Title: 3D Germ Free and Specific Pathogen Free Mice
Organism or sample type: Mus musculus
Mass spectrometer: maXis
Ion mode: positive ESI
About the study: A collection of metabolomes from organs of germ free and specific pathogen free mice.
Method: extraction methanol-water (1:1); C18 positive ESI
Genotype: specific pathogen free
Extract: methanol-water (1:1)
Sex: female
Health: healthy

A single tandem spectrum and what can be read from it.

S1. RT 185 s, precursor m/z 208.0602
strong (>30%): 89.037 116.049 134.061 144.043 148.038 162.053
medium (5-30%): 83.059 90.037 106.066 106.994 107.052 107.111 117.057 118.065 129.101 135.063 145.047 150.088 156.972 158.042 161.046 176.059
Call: Composition C10H10NO4+; not identified further.
